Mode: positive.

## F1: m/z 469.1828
+++, > 30 %: 133.065 [C9H9O+] 319.115 [C15H20NaO6+] 469.183 [C24H30NaO8+ (precursor)]. +, ≤ 5 %: 83.049 95.996 279.123 [C15H19O5+].
Call: Ion formula probably C24H30NaO8+. Retention 4.5 min.

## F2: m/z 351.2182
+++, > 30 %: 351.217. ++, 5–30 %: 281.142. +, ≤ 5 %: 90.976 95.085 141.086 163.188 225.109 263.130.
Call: Ion formula probably C20H31O5+. This scan alone may not settle the call. Retention 4.6 min.

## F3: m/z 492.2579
+++, > 30 %: 119.085 [C9H11+] 129.055 [C6H9O3+] 133.065 [C9H9O+] 133.101 [C10H13+] 135.080 [C9H11O+] 149.060 [C9H9O2+] 443.206 [C25H31O7+ (loss of CH7NO)]. ++, 5–30 %: 81.034 [C5H5O+] 83.049 [C5H7O+] 85.028 [C4H5O2+] 93.070 [C7H9+] 99.044 [C5H7O2+] 105.070 [C8H9+] 107.086 [C8H11+] 111.044 [C6H7O2+] 149.096 [C10H13O+] 165.091 [C10H13O2+]. +, ≤ 5 %: 87.044 121.065 121.101 143.071 147.066 147.081 163.075 179.070 279.123 309.134 323.110.
Call: Likely formula C26H34O8 ([M+NH4]+, ion C26H38NO8+). Retention 4.6 min.

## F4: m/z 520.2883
+++, > 30 %: 119.085 [C9H11+] 129.055 [C6H9O3+] 133.065 [C9H9O+] 135.080 [C9H11O+] 443.207 [C25H31O7+ (loss of C3H11NO)]. ++, 5–30 %: 81.034 [C5H5O+] 83.049 [C5H7O+] 99.044 [C5H7O2+] 111.044 [C6H7O2+] 133.101 [C10H13+] 149.060 [C9H9O2+] 184.073. +, ≤ 5 %: 85.029 86.096 87.044 93.070 105.070 107.086 121.101 143.070 147.064 149.096 163.076 165.091 279.124 309.133 383.174 493.780.
Call: Likely formula C28H38O8 ([M+NH4]+, ion C28H42NO8+). Retention 4.7 min.

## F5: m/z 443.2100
+++, > 30 %: 133.065 [C9H9O+] 135.080 [C9H11O+]. ++, 5–30 %: 81.034 [C5H5O+] 83.049 [C5H7O+] 85.029 [C4H5O2+] 99.044 [C5H7O2+] 105.070 [C8H9+] 107.085 [C8H11+] 111.044 [C6H7O2+] 119.086 [C9H11+] 129.055 [C6H9O3+] 149.060 [C9H9O2+] 163.075 [C10H11O2+] 443.208 [C25H31O7+ (precursor)]. +, ≤ 5 %: 93.070 192.018 278.845.
Call: Ion formula probably C25H31O7+. Retention 4.7 min.

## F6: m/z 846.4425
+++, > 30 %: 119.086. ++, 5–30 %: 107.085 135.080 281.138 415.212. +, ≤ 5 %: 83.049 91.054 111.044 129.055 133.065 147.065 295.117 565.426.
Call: Low-mass fragments fit 119.086 C9H11+, 107.085 C8H11+. Retention 4.8 min.

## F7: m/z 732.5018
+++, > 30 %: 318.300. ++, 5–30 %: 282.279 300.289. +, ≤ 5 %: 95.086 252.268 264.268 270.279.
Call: Ranked ion formulas (unconfirmed): C42H70NO9+, score 0.16; C35H75NO12P+, score 0.11; C40H71NNaO9+, score 0.08. Retention 4.9 min.

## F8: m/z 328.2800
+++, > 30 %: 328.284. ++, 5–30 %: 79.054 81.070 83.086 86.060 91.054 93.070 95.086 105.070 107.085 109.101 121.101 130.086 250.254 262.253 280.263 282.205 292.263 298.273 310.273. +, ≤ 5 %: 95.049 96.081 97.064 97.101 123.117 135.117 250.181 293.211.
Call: Low-mass fragments fit 123.117 C9H15+, 121.101 C9H13+, 109.101 C8H13+, 107.085 C8H11+, 105.070 C8H9+, 97.101 C7H13+, 96.081 C6H10N+, 95.086 C7H11+, 93.070 C7H9+, 91.054 C7H7+, 86.060 C4H8NO+, 83.086 C6H11+, 81.070 C6H9+, 79.054 C6H7+. Retention 4.9 min.

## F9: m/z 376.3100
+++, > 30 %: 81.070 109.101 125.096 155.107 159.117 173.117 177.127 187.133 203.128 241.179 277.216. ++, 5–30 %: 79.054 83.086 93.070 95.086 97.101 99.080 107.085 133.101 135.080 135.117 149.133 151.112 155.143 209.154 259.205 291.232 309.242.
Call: Low-mass fragments fit 159.117 C12H15+, 149.133 C11H17+, 135.117 C10H15+, 133.101 C10H13+, 109.101 C8H13+, 107.085 C8H11+, 97.101 C7H13+, 95.086 C7H11+, 93.070 C7H9+, 83.086 C6H11+, 81.070 C6H9+, 79.054 C6H7+. Retention 5.0 min.

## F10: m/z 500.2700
+++, > 30 %: 457.233 [C21H39NaO7P+ (loss of C2H5N)]. ++, 5–30 %: 120.966 195.004 337.273 439.222 [C21H37NaO6P+ (loss of C2H7NO)] 500.274 [C23H44NNaO7P+ (precursor)]. +, ≤ 5 %: 81.070 [C6H9+] 83.086 95.086 [C7H11+] 121.101 133.101 145.998 164.009 176.993 [C3H7NaO5P+] 212.841 359.256 377.266 439.277.
Call: Tentatively the lipid LPE 18:2 (C23H44NO7P, [M+Na]+). Retention 5.0 min.

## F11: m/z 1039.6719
+++, > 30 %: 104.107 [C5H14NO+] 184.073 [C5H15NO4P+] 520.340. ++, 5–30 %: 86.096 [C5H12N+] 125.000 [C2H6O4P+] 502.329. +, ≤ 5 %: 337.273.
Call: Ion formula probably C52H101N2O14P2+. Likely class: Glycerophospholipids. Retention 5.0 min.

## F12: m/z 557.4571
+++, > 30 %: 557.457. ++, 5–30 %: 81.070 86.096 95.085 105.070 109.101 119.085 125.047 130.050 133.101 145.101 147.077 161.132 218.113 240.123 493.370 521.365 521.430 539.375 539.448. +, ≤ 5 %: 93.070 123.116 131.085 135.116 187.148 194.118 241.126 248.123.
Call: Mass differences fit H2O to 539.448. Low-mass fragments fit 161.132 C12H17+, 145.101 C11H13+, 135.116 C10H15+, 133.101 C10H13+, 131.085 C10H11+, 130.050 C5H8NO3+, 123.116 C9H15+, 119.085 C9H11+, 109.101 C8H13+, 105.070 C8H9+, 95.085 C7H11+, 93.070 C7H9+, 86.096 C5H12N+, 81.070 C6H9+. Retention 5.2 min.

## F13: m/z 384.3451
+++, > 30 %: 130.123 [C7H16NO+] 280.263 [C18H34NO+] 298.273 [C18H36NO2+ (loss of C5H10O)] 384.345 [C23H46NO3+ (precursor)]. ++, 5–30 %: 79.054 [C6H7+] 81.070 [C6H9+] 83.086 [C6H11+] 91.054 [C7H7+] 93.070 [C7H9+] 95.086 [C7H11+] 97.101 [C7H13+] 107.085 [C8H11+] 109.101 [C8H13+] 119.085 [C9H11+] 121.101 [C9H13+] 123.117 [C9H15+] 133.101 [C10H13+] 135.117 [C10H15+] 147.117 [C11H15+] 149.133 [C11H17+] 161.133 [C12H17+] 162.136 250.253 [C17H32N+] 262.253 366.336 [C23H44NO2+ (loss of H2O)]. +, ≤ 5 %: 105.070 [C8H9+] 111.117 [C8H15+] 148.120.
Call: Tentatively the lipid Cer 23:1;O2 (C23H45NO3, [M+H]+). Retention 5.2 min.

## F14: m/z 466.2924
+++, > 30 %: 337.273 [C21H37O3+]. ++, 5–30 %: 81.070 [C6H9+] 83.086 [C6H11+] 95.086 [C7H11+] 109.101 [C8H13+] 113.000 [CH6O4P+] 169.026 [C4H10O5P+]. +, ≤ 5 %: 79.054 91.054 93.070 [C7H9+] 97.101 105.070 107.086 119.086 121.101 123.117 133.101 135.117 137.132 140.068 147.117 149.133 161.133 163.148 175.148 187.037 245.226 263.237.
Call: [M+NH4]+ of C22H41O7P; a weak lead is CCCCCC=CCC=CCCCCCCCC(=O)OCC(O)COP(=O)(O)OC or something close to it. Likely class: Glycerophospholipids. Retention 5.3 min.
Structure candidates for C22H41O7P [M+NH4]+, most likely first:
  52% CCCCCC=CCC=CCCCCCCCC(=O)OCC(O)COP(=O)(O)OC
  4% CCCCCC=CCC=CCCCCCCCC(=O)OC(CO)COP(=O)(O)OC (in silico)
  44% other

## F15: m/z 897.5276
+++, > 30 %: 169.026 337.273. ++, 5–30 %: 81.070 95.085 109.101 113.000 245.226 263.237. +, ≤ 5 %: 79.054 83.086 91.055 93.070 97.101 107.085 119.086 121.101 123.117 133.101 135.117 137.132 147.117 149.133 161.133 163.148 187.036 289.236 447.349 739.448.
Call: Low-mass fragments fit 109.101 C8H13+, 95.085 C7H11+, 81.070 C6H9+. Retention 5.3 min.

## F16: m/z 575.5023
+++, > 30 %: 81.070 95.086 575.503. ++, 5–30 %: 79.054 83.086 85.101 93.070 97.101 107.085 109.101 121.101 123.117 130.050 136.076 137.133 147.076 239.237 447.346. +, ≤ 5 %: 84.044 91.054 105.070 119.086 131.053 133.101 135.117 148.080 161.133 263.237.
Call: Ranked ion formulas (unconfirmed): C37H67O4+, score 0.54. If C37H67O4+: fragment formulas: 447.346 C28H47O4+, 263.237 C18H31O+, 239.237 C16H31O+, 161.133 C12H17+, 137.133 C10H17+, 135.117 C10H15+, 133.101 C10H13+, 123.117 C9H15+, 121.101 C9H13+, 119.086 C9H11+, 109.101 C8H13+, 107.085 C8H11+, 105.070 C8H9+, 97.101 C7H13+, 95.086 C7H11+, 93.070 C7H9+, 91.054 C7H7+, 85.101 C6H13+, 83.086 C6H11+, 81.070 C6H9+, 79.054 C6H7+. Retention 5.3 min.

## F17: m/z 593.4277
+++, > 30 %: 84.045 [C4H6NO+] 86.097 [C5H12N+] 101.071 [C4H9N2O+] 130.050 [C5H8NO3+] 147.076 [C5H11N2O3+] 218.114 [C8H16N3O4+] 242.150 [C11H20N3O3+]. ++, 5–30 %: 83.061 [C4H7N2+] 89.071 [C3H9N2O+] 132.102 [C6H14NO2+] 183.077 [C8H11N2O3+] 184.060 [C8H10NO4+] 197.129 [C10H17N2O2+] 200.103 [C8H14N3O3+] 201.087 [C8H13N2O4+] 243.134 [C11H19N2O4+] 260.160 [C11H22N3O4+] 306.278 334.275 [C21H36NO2+] 348.327 [C23H42NO+] 376.322 [C24H42NO2+]. +, ≤ 5 %: 88.112 95.086 166.050 242.125 429.349 462.333 575.421.
Call: Ion formula probably C32H57N4O6+. Retention 5.3 min.

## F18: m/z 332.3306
+++, > 30 %: 91.054 [C7H7+] 332.331 [C23H42N+ (precursor)]. ++, 5–30 %: 240.269 [C16H34N+ (loss of C7H8)]. +, ≤ 5 %: 149.060 314.105.
Call: [M]+ of C23H42N; a weak lead is Benzyl-dimethyl-tetradecylammonium, CCCCCCCCCCCCCC[N+](C)(C)Cc1ccccc1 or something close to it. Likely class: Benzene and substituted derivatives. Retention 5.4 min.
Structure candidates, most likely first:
  60% Benzyl-dimethyl-tetradecylammonium, CCCCCCCCCCCCCC[N+](C)(C)Cc1ccccc1 as [M]+
  5% N-benzyl-14-methylpentadecan-1-amine, CC(C)CCCCCCCCCCCCCNCc1ccccc1 as [M+H]+
  4% N-benzylhexadecan-1-amine, CCCCCCCCCCCCCCCCNCc1ccccc1 as [M+H]+
  31% other

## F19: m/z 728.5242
+++, > 30 %: 599.504 [C39H67O4+]. ++, 5–30 %: 79.054 [C6H7+] 81.070 [C6H9+] 83.086 [C6H11+] 93.070 [C7H9+] 95.086 [C7H11+] 107.086 [C8H11+] 109.101 [C8H13+] 121.101 [C9H13+] 123.117 [C9H15+] 133.101 [C10H13+] 169.026 [C4H10O5P+] 263.237 [C18H31O+]. +, ≤ 5 %: 91.054 [C7H7+] 97.101 105.070 113.000 119.086 135.117 137.133 [C10H17+] 147.117 [C11H15+] 161.133 [C12H17+] 163.148 175.148 184.073 337.272 447.346 687.436.
Call: Ion formula probably C40H75NO8P+. Likely class: Glycerophospholipids. Retention 5.4 min.

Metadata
Organism or sample type: Zea mays
Mass spectrometer: Q-Exactive
Preparation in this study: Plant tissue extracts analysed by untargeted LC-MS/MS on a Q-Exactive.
Material: seed
Treatment: uninoculated control
Time: time point T2
Project: Corn Time Laps II
Repository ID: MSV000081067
